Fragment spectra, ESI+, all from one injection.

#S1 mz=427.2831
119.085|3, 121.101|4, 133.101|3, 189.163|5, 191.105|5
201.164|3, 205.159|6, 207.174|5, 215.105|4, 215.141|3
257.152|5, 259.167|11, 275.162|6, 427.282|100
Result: Low-mass fragments fit 133.101 C10H13+, 121.101 C9H13+, 119.085 C9H11+. No confident formula. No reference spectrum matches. RT = 459 s

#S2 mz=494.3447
95.086|3 C7H11+, 107.087|2, 121.102|2, 135.117|2, 292.300|22 C20H38N+
293.283|10, 310.311|7 C20H40NO+ (C6H9NaO5 lost), 352.319|5 C20H43NNaO2+ (C6H6O4 lost), 370.332|3 C22H44NO3+ (C4H5NaO3 lost), 374.303|4 C22H41NNaO2+ (C4H8O4 lost)
412.343|8 C24H46NO4+ (C2H3NaO2 lost), 434.263|2, 434.324|60 C24H45NNaO4+ (C2H4O2 lost), 494.345|100 C26H49NNaO6+ precursor
Result: Best ion formula, uncertain: C26H49NNaO6+. RT = 556 s

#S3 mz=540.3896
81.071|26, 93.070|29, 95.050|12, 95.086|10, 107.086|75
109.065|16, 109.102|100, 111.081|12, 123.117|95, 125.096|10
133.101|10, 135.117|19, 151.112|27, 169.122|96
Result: Candidate ion formulas, none certain: C30H54NO7+ 0.86. Assuming C30H54NO7+: main product ions: 169.122 C10H17O2+, 151.112 C10H15O+, 135.117 C10H15+, 133.101 C10H13+, 125.096 C8H13O+, 123.117 C9H15+, 111.081 C7H11O+, 109.102 C8H13+, 109.065 C7H9O+, 107.086 C8H11+, 95.086 C7H11+, 95.050 C6H7O+, 93.070 C7H9+, 81.071 C6H9+. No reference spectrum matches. RT = 511 s

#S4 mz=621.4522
107.086|9 C8H11+, 123.117|7 C9H15+, 133.101|7 C10H13+, 135.081|8 C9H11O+, 149.133|7 C11H17+
159.117|7 C12H15+, 175.148|7 C13H19+, 201.165|8 C15H21+, 293.226|9 C22H29+, 311.237|41 C22H31O+
567.418|41 C40H55O2+ (3 H2O lost), 585.431|100 C40H57O3+ (2 H2O lost), 603.437|12, 621.452|16 C40H61O5+ precursor
Result: Best ion formula, uncertain: C40H61O5+. RT = 518 s

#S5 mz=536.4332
81.070|34 C6H9+, 91.055|7 C7H7+, 93.070|33 C7H9+, 95.050|10 C6H7O+, 95.086|13 C7H11+
105.070|10 C8H9+, 107.086|40 C8H11+, 109.065|10 C7H9O+, 109.102|14 C8H13+, 123.117|11 C9H15+
135.117|100 C10H15+, 147.117|6 C11H15+, 151.112|7 C10H15O+, 203.180|6 C15H23+
Result: Ion C32H58NO5+, likely [M+NH4]+ of C32H54O5; structure open. RT = 490 s

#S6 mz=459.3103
81.071|9 C6H9+, 83.086|12 C6H11+, 93.070|12 C7H9+, 95.086|13 C7H11+, 107.086|16 C8H11+
121.102|11 C9H13+, 125.133|8 C9H17+, 135.118|10 C10H15+, 145.101|8 C11H13+, 149.133|41 C11H17+
191.106|20 C12H15O2+, 219.210|10 C16H27+, 245.154|10 C16H21O2+, 315.232|100 C21H31O2+ (C7H12O3 lost)
Result: [M+H]+ of C28H42O5; a weak lead is Chaxine B, CC(C)C(C)C=CC(C)C1CCC2C(=CC(=O)OC3(C)CCC(O)CC3=O)C(=O)CCC21C or something close to it. RT = 499 s.
Ranked candidates for C28H42O5 [M+H]+: 0.41 Chaxine B, CC(C)C(C)C=CC(C)C1CCC2C(=CC(=O)OC3(C)CCC(O)CC3=O)C(=O)CCC21C | 0.16 CC(C)C(C)C=CC(C)C1CCC2C(=CC(=O)OC3CCC(C)(O)C(=O)C3)C(=O)CCC21C | 0.43 not listed

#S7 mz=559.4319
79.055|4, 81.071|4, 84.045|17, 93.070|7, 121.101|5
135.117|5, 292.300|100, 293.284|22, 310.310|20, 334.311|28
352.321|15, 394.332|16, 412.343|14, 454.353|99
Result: Low-mass fragments fit 121.101 C9H13+, 93.070 C7H9+, 84.045 C4H6NO+. Often a marker: 84.045 (glutamate or glutamine fragment); isomers are possible. Candidate ion formulas, none certain: C30H59N2O7+ 0.46. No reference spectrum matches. RT = 598 s

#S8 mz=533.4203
81.071|11 C6H9+, 83.086|9 C6H11+, 95.086|11 C7H11+, 97.102|8 C7H13+, 109.102|5 C8H13+
111.117|5 C8H15+, 123.044|100 C7H7O2+, 137.059|5 C8H9O2+, 149.060|31 C9H9O2+, 163.076|18 C10H11O2+
177.092|5 C11H13O2+, 203.108|4, 455.388|24 C31H51O2+ (C2H6O3 lost), 473.399|36 C31H53O3+ (C2H4O2 lost)
Result: Best ion formula, uncertain: C33H57O5+. RT = 514 s

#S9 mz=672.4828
81.071|30 C6H9+, 93.070|26 C7H9+, 95.086|59 C7H11+, 107.086|67 C8H11+, 109.102|100 C8H13+
119.086|26 C9H11+, 121.101|33 C9H13+, 123.117|71 C9H15+, 133.101|39 C10H13+, 159.117|30 C12H15+
161.132|31 C12H17+, 169.122|94 C10H17O2+, 423.326|27 C29H43O2+, 453.337|26 C30H45O3+
Result: Best ion formula, uncertain: C40H66NO7+. RT = 585 s.
Ranked candidates for C40H62O7 [M+NH4]+: 0.12 CC=C(C)C(=O)OC1C(OC(=O)C(C)=CC)C2(CO)C(O)CC3(C)C(=CCC4C5(C)CCC(O)C(C)(C)C5CCC43C)C2CC1(C)C | 0.11 CC=C(C)C(=O)OC1C(OC(=O)C(C)CC)C2(C=O)C(O)CC3(C)C(=CCC4C5(C)CCC(O)C(C)(C)C5CCC43C)C2CC1(C)C | 0.06 CC=CC(=O)OC1C(OC(=O)C(C)=CC)C2(CO)C(O)CC3(C)C(=CCC4C5(C)CCC(C)C(C)(CO)C5CCC43C)C2CC1(C)C | 0.05 CC=C(C)C(=O)OC1C(OC(=O)C(C)=CC)C2(CO)C(CC1(C)C)C1=CCC3C4(C)CCCC(C)(C)C4CCC3(C)C1(C)C(O)C2O | 0.66 not listed

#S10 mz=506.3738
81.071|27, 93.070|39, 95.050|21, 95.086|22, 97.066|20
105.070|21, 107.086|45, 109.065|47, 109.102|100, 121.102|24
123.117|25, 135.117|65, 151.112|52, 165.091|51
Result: Low-mass fragments fit 135.117 C10H15+, 123.117 C9H15+, 121.102 C9H13+, 109.102 C8H13+, 109.065 C7H9O+, 107.086 C8H11+, 105.070 C8H9+, 97.066 C6H9O+, 95.086 C7H11+, 95.050 C6H7O+, 93.070 C7H9+, 81.071 C6H9+. Candidate ion formulas, none certain: C32H48N3O2+ 0.23. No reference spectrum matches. RT = 566 s

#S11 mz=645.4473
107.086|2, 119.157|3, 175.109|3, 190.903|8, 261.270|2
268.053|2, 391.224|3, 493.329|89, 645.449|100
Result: Candidate ion formulas, none certain: C33H67NaO8P+ 0.65; C35H66O8P+ 0.13. The first would be C33H67O8P as [M+Na]+. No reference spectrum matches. RT = 582 s

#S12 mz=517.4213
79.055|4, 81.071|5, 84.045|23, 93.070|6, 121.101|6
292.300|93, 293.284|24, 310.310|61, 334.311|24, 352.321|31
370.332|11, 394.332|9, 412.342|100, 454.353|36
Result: Low-mass fragments fit 121.101 C9H13+, 93.070 C7H9+, 84.045 C4H6NO+, 81.071 C6H9+. Often a marker: 84.045 (glutamate or glutamine fragment); isomers are possible. Candidate ion formulas, none certain: C28H57N2O6+ 0.40. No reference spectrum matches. RT = 539 s

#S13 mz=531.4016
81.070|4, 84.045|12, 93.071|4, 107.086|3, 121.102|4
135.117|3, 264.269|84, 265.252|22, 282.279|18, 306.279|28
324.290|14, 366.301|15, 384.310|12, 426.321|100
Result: Low-mass fragments fit 84.045 C4H6NO+. Candidate ion formulas, none certain: C28H55N2O7+ 0.38. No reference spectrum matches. RT = 539 s

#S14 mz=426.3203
81.070|8 C6H9+, 84.045|14 C4H6NO+, 93.070|11 C7H9+, 95.086|7 C7H11+, 107.086|7 C8H11+
121.102|7 C9H13+, 135.117|7 C10H15+, 264.268|100 C18H34N+ (C6H10O5 lost), 265.253|25 C18H33O+ (C6H11NO4 lost), 282.279|11 C18H36NO+ (C6H8O4 lost)
306.280|21 C20H36NO+ (C4H8O4 lost), 324.290|13 C20H38NO2+ (C4H6O3 lost), 366.301|13 C22H40NO3+ (C2H4O2 lost), 426.323|35 C24H44NO5+ precursor
Result: Ion C24H44NO5+, likely [M+H]+ of C24H43NO5; structure open. Likely class: Carboxylic acids and derivatives. RT = 539 s.
Ranked candidates: 0.41 N,O,O-Triacetylsphingosine, CCCCCCCCCCCCCC=CC(OC(C)=O)C(COC(C)=O)NC(C)=O as [M+H]+ | 0.07 CCCCCCCCCCCCCCC(O)C(OC(C)=O)C(COC(C)=O)NC(C)=O as [M+H-H2O]+ | 0.06 CCCCCCCCCCCCCCC(OC(C)=O)C(O)C(COC(C)=O)NC(C)=O as [M+H-H2O]+ | 0.05 CCCCCCCCCCCCCCC(OC(C)=O)C(OC(C)=O)C(CO)NC(C)=O as [M+H-H2O]+ | 0.41 not listed

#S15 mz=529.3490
106.039|5, 177.089|6 C9H14NaO2+, 191.104|100 C10H16NaO2+, 209.115|11 C10H18NaO3+, 235.132|9 C12H20NaO3+
249.111|6 C12H18NaO4+, 259.166|8, 275.163|9 C15H24NaO3+, 277.178|13 C15H26NaO3+, 291.192|5
361.235|18 C20H34NaO4+ (C10H16O2 lost), 414.403|6, 503.381|5, 529.350|32 C30H50NaO6+ precursor
Result: Ion C30H50NaO6+, likely [M+Na]+ of C30H50O6; structure open. A better scan would help confirm this. RT = 490 s

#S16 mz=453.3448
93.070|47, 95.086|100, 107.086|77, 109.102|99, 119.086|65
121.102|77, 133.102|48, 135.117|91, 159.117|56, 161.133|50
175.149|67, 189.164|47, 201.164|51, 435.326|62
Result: Low-mass fragments fit 161.133 C12H17+, 159.117 C12H15+, 135.117 C10H15+, 133.102 C10H13+, 121.102 C9H13+, 119.086 C9H11+, 109.102 C8H13+, 107.086 C8H11+, 95.086 C7H11+, 93.070 C7H9+. No confident formula. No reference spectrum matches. RT = 500 s

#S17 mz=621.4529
93.070|7 C7H9+, 95.086|8 C7H11+, 107.086|10 C8H11+, 121.102|8 C9H13+, 123.117|8 C9H15+
133.102|14 C10H13+, 159.117|9 C12H15+, 175.148|8 C13H19+, 309.221|30 C22H29O+, 327.231|15
567.421|51 C40H55O2+ (3 H2O lost), 585.431|100 C40H57O3+ (2 H2O lost), 603.438|8, 621.449|12 C40H61O5+ precursor
Result: Best ion formula, uncertain: C40H61O5+. RT = 485 s

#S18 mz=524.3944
79.055|14 C6H7+, 81.071|62 C6H9+, 93.070|37 C7H9+, 95.050|20 C6H7O+, 107.086|61 C8H11+
109.065|44 C7H9O+, 109.102|40 C8H13+, 123.117|33 C9H15+, 135.117|100 C10H15+, 151.112|26 C10H15O+
169.123|15 C10H17O2+, 184.889|30, 252.876|26, 320.864|19
Result: Ion C30H54NO6+, likely [M+NH4]+ of C30H50O6; structure open. RT = 573 s

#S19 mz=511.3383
90.977|11, 108.126|5, 191.104|62 C10H16NaO2+, 193.122|7 C12H17O2+, 197.788|5
207.099|6 C10H16NaO3+, 233.115|7 C12H18NaO3+, 259.166|6, 275.162|14 C15H24NaO3+, 277.176|5
343.224|15 C20H32NaO3+ (C10H16O2 lost), 345.240|10 C20H34NaO3+ (C10H14O2 lost), 359.217|7, 511.338|100 C30H48NaO5+ precursor
Result: Ion C30H48NaO5+, likely [M+Na]+ of C30H48O5; structure open. Likely class: Prenol lipids. Another ion of the same compound would help confirm this. RT = 549 s

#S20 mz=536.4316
81.070|21 C6H9+, 91.055|5 C7H7+, 93.070|27 C7H9+, 95.050|4 C6H7O+, 95.086|10 C7H11+
100.052|11, 107.086|34 C8H11+, 109.065|12 C7H9O+, 109.101|15 C8H13+, 123.117|12 C9H15+
133.101|6 C10H13+, 135.117|100 C10H15+, 151.112|6 C10H15O+, 153.128|6 C10H17O+
Result: Ion C32H58NO5+, likely [M+NH4]+ of C32H54O5; structure open. RT = 524 s

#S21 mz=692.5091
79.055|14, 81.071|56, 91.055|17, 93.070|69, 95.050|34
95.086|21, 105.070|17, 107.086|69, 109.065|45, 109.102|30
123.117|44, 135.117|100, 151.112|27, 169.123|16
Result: Candidate ion formulas, none certain: C40H70NO8+ 0.76. The first would be C40H69NO8 as [M+H]+. Assuming C40H70NO8+: fragment formulas: 169.123 C10H17O2+, 151.112 C10H15O+, 135.117 C10H15+, 123.117 C9H15+, 109.102 C8H13+, 109.065 C7H9O+, 107.086 C8H11+, 105.070 C8H9+, 95.086 C7H11+, 95.050 C6H7O+, 93.070 C7H9+, 91.055 C7H7+, 81.071 C6H9+, 79.055 C6H7+. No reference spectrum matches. RT = 664 s

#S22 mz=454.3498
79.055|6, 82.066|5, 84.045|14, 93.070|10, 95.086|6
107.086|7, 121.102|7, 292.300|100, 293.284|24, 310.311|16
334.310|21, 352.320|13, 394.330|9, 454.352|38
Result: Low-mass fragments fit 121.102 C9H13+, 107.086 C8H11+, 95.086 C7H11+, 93.070 C7H9+, 84.045 C4H6NO+, 82.066 C5H8N+, 79.055 C6H7+. No confident formula. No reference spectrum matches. RT = 597 s

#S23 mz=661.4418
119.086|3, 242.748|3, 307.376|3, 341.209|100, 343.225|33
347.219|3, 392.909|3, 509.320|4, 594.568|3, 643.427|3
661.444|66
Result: Candidate ion formulas, none certain: C37H61N2O8+ 0.37. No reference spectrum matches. RT = 601 s

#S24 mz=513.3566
109.955|5, 191.104|81 C10H16NaO2+, 193.122|5, 275.158|7, 277.178|8 C15H26NaO3+
337.137|5, 343.226|17 C20H32NaO3+ (C10H18O2 lost), 345.241|17 C20H34NaO3+ (C10H16O2 lost), 361.237|12, 417.787|5
441.914|5, 495.342|7, 513.357|100 C30H50NaO5+ precursor
Result: Ion C30H50NaO5+, likely [M+Na]+ of C30H50O5; structure open. Likely class: Prenol lipids. RT = 478 s

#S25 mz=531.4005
79.055|4, 81.070|4 C6H9+, 84.045|17 C4H6NO+, 93.071|7 C7H9+, 95.086|6 C7H11+
121.101|7 C9H13+, 292.300|100 C20H38N+, 293.283|28 C20H37O+, 310.310|19 C20H40NO+, 334.311|29 C22H40NO+ (C6H15NO6 lost)
352.320|18 C22H42NO2+ (C6H13NO5 lost), 394.333|12 C24H44NO3+ (C4H11NO4 lost), 412.344|13 C24H46NO4+ (C4H9NO3 lost), 454.353|99 C26H48NO5+ (C2H7NO2 lost)
Result: Best ion formula, uncertain: C28H55N2O7+. Another ion of the same compound would help confirm this. RT = 599 s

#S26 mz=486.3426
79.055|5 C6H7+, 81.070|5 C6H9+, 82.066|5 C5H8N+, 84.045|14 C4H6NO+, 93.070|7 C7H9+
121.101|5 C9H13+, 264.269|100 C18H34N+, 265.253|23 C18H33O+, 282.279|22 C18H36NO+, 306.279|24 C20H36NO+ (C6H12O6 lost)
324.290|13 C20H38NO2+ (C6H10O5 lost), 366.300|10 C22H40NO3+ (C4H8O4 lost), 384.311|10 C22H42NO4+ (C4H6O3 lost), 426.321|42 C24H44NO5+ (C2H4O2 lost)
Result: [M+H]+ of C26H47NO7; a weak lead is [(2S,3S,4R)-2-acetamido-3,4-diacetyloxyoctadecyl] acetate, CCCCCCCCCCCCCCC(OC(C)=O)C(OC(C)=O)C(COC(C)=O)NC(C)=O or something close to it. Likely class: Carboxylic acids and derivatives. RT = 538 s.
Ranked candidates for C26H47NO7 [M+H]+: 0.32 [(2S,3S,4R)-2-acetamido-3,4-diacetyloxyoctadecyl] acetate, CCCCCCCCCCCCCCC(OC(C)=O)C(OC(C)=O)C(COC(C)=O)NC(C)=O | 0.06 CC(=O)NC(COC(C)=O)C(OC(C)=O)C(CCCCCCCCCCCC(C)C)OC(C)=O (in silico) | 0.62 not listed

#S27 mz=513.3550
191.104|100 C10H16NaO2+, 193.120|4, 217.120|3, 219.136|3, 233.116|4 C12H18NaO3+
259.168|3, 275.162|2, 277.178|2, 301.213|2, 329.210|3
343.224|13 C20H32NaO3+ (C10H18O2 lost), 345.240|25 C20H34NaO3+ (C10H16O2 lost), 361.237|4, 513.355|20 C30H50NaO5+ precursor
Result: Ion C30H50NaO5+, likely [M+Na]+ of C30H50O5; structure open. Likely class: Prenol lipids. RT = 571 s

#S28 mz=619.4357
121.101|7 C9H13+, 133.101|5 C10H13+, 135.081|5 C9H11O+, 173.133|4 C13H17+, 175.112|4
177.163|4, 279.211|4, 307.206|16 C22H27O+, 325.216|31 C22H29O2+, 393.276|4
565.401|10, 583.415|100 C40H55O3+ (2 H2O lost), 601.429|9 C40H57O4+ (H2O lost), 619.437|4 C40H59O5+ precursor
Result: Ion C40H59O5+, likely [M+H]+ of C40H58O5; structure open. RT = 527 s

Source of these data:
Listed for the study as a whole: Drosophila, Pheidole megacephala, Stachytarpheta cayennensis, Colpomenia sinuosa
Mass spectrometer: Q Exactive
Preparation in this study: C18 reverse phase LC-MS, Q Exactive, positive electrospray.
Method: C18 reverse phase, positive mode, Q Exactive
Extract: methanol-water (7:3)
Latitude and longitude as deposited: 21.64 N, 158.06 W
Study: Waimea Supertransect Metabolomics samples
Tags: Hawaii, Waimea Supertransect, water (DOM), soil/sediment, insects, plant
